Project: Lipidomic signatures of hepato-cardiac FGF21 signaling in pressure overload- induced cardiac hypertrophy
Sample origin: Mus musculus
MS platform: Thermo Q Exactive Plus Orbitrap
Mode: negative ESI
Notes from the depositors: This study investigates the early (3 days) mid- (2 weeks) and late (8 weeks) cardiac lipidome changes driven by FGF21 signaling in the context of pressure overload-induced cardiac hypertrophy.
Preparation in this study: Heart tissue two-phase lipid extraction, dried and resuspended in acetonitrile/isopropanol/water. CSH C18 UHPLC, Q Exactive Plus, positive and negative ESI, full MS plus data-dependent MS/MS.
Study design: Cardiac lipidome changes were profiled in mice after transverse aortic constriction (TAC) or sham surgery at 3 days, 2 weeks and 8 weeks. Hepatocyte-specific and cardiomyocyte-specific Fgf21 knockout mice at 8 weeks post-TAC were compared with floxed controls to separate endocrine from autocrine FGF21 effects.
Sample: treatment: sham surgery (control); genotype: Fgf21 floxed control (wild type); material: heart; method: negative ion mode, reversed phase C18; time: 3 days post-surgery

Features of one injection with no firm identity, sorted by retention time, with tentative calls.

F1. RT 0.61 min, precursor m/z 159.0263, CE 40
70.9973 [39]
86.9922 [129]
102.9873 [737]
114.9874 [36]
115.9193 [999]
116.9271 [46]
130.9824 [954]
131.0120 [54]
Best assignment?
Reads as inorganic or metal-containing ion. The spectrum may be mixed.

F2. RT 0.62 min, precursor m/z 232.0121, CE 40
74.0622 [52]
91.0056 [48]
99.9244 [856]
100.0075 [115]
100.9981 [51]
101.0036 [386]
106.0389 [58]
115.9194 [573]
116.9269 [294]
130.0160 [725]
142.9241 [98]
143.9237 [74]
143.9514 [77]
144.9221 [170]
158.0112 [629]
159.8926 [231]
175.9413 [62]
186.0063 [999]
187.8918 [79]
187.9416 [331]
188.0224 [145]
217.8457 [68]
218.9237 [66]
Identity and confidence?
Reads as inorganic or metal-containing ion.

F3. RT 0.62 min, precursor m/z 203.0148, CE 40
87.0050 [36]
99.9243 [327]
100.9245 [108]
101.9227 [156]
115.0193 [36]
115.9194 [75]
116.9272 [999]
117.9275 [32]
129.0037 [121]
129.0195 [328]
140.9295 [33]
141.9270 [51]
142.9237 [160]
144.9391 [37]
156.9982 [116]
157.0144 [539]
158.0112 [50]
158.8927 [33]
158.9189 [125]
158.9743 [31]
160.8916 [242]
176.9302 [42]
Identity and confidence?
Reads as inorganic or metal-containing ion. This scan alone may not settle the call. The spectrum may be mixed.
